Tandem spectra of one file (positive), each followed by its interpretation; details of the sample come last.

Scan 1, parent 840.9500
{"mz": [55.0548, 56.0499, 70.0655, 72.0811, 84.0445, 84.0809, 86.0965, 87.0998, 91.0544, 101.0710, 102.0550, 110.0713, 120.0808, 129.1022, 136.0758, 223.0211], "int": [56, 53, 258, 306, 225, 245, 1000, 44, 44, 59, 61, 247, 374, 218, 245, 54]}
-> Fragments with one fitting formula: 136.0758 C8H10NO+, 129.1022 C6H13N2O+, 120.0808 C8H10N+, 110.0713 C5H8N3+, 102.0550 C4H8NO2+, 101.0710 C4H9N2O+, 86.0965 C5H12N+, 84.0809 C5H10N+, 84.0445 C4H6NO+, 72.0811 C4H10N+, 70.0655 C4H8N+, 56.0499 C3H6N+, 55.0548 C4H7+. tR 298 s.

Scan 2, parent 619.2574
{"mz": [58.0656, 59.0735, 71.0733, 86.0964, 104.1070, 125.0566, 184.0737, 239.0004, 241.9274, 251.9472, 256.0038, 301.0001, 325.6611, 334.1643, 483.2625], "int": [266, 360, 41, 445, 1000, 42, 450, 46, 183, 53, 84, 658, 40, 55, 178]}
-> Fragments with one fitting formula: 104.1070 C5H14NO+, 86.0964 C5H12N+, 58.0656 C3H8N+. tR 360 s.

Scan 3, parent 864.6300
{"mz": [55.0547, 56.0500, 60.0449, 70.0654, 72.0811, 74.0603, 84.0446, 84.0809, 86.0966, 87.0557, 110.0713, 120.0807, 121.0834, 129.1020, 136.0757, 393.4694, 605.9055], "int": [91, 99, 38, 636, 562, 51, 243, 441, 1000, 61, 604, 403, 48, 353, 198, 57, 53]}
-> Fragments with one fitting formula: 136.0757 C8H10NO+, 129.1020 C6H13N2O+, 120.0807 C8H10N+, 110.0713 C5H8N3+, 87.0557 C3H7N2O+, 86.0966 C5H12N+, 84.0809 C5H10N+, 84.0446 C4H6NO+, 74.0603 C3H8NO+, 72.0811 C4H10N+, 70.0654 C4H8N+, 56.0500 C3H6N+, 55.0547 C4H7+. tR 313 s.

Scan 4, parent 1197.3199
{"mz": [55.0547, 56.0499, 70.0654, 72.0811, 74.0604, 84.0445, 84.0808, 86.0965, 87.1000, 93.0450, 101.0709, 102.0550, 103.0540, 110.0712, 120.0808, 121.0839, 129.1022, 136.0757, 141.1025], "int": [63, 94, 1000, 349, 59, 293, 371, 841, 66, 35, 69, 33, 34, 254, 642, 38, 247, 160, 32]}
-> Fragments with one fitting formula: 136.0757 C8H10NO+, 129.1022 C6H13N2O+, 120.0808 C8H10N+, 110.0712 C5H8N3+, 101.0709 C4H9N2O+, 86.0965 C5H12N+, 84.0808 C5H10N+, 84.0445 C4H6NO+, 74.0604 C3H8NO+, 72.0811 C4H10N+, 70.0654 C4H8N+, 56.0499 C3H6N+, 55.0547 C4H7+. tR 277 s.

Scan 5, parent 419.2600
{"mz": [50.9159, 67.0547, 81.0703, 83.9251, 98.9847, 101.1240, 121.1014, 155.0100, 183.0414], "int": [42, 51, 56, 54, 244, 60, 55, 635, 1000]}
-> Fragments with one fitting formula: 121.1014 C9H13+, 81.0703 C6H9+, 67.0547 C5H7+. tR 424 s.

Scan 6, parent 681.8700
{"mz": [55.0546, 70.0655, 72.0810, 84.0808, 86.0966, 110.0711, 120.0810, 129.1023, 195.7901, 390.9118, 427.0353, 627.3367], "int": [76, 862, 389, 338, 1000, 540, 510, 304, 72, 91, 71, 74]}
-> Fragments with one fitting formula: 129.1023 C6H13N2O+, 120.0810 C8H10N+, 110.0711 C5H8N3+, 86.0966 C5H12N+, 84.0808 C5H10N+, 72.0810 C4H10N+, 70.0655 C4H8N+, 55.0546 C4H7+. tR 430 s.

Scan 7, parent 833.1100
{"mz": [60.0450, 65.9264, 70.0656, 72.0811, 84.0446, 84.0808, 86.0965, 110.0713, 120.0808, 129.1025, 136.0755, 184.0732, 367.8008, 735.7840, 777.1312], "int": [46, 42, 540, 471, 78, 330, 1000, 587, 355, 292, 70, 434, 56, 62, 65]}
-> Fragments with one fitting formula: 136.0755 C8H10NO+, 129.1025 C6H13N2O+, 120.0808 C8H10N+, 110.0713 C5H8N3+, 86.0965 C5H12N+, 84.0808 C5H10N+, 84.0446 C4H6NO+, 72.0811 C4H10N+, 70.0656 C4H8N+. tR 416 s.

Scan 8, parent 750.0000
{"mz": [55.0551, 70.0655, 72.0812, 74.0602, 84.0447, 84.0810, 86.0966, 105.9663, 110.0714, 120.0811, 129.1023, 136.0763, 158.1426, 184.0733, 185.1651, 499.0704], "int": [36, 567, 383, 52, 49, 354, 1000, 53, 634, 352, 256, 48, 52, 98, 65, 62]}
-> Fragments with one fitting formula: 129.1023 C6H13N2O+, 120.0811 C8H10N+, 110.0714 C5H8N3+, 86.0966 C5H12N+, 84.0810 C5H10N+, 74.0602 C3H8NO+, 72.0812 C4H10N+, 70.0655 C4H8N+. tR 428 s.

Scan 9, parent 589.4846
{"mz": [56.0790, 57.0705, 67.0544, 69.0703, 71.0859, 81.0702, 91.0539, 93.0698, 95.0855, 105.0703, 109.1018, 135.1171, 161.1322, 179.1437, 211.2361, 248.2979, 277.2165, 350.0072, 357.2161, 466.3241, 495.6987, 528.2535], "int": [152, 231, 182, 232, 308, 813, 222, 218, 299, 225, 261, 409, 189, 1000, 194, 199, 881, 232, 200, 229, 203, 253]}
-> Fragments with one fitting formula: 161.1322 C12H17+, 135.1171 C10H15+, 109.1018 C8H13+, 105.0703 C8H9+, 95.0855 C7H11+, 93.0698 C7H9+, 91.0539 C7H7+, 81.0702 C6H9+, 71.0859 C5H11+, 69.0703 C5H9+, 67.0544 C5H7+, 57.0705 C4H9+. Candidate ion formulas, none certain: C37H65O5+ (71% of fragment height). tR 588 s.

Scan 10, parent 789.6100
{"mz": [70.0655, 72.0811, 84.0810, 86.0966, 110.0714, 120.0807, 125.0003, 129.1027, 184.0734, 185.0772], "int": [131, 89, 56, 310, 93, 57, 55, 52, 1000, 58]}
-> Fragments with one fitting formula: 129.1027 C6H13N2O+, 120.0807 C8H10N+, 110.0714 C5H8N3+, 86.0966 C5H12N+, 84.0810 C5H10N+, 72.0811 C4H10N+, 70.0655 C4H8N+. tR 398 s.

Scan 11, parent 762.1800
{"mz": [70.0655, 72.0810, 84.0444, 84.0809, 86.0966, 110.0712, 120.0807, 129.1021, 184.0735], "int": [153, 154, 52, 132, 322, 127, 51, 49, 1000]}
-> Fragments with one fitting formula: 120.0807 C8H10N+, 110.0712 C5H8N3+, 86.0966 C5H12N+, 84.0809 C5H10N+, 84.0444 C4H6NO+, 72.0810 C4H10N+, 70.0655 C4H8N+. tR 354 s.

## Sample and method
Sample origin: Mus musculus
Acquired on: Q Exactive
Preparation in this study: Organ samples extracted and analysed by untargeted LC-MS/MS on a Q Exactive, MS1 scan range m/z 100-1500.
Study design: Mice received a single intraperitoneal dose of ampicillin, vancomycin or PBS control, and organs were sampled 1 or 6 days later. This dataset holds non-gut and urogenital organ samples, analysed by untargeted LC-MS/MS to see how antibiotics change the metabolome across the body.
Material: lung
Sex: female
Title: ABX 3D Mouse Plates 22-28
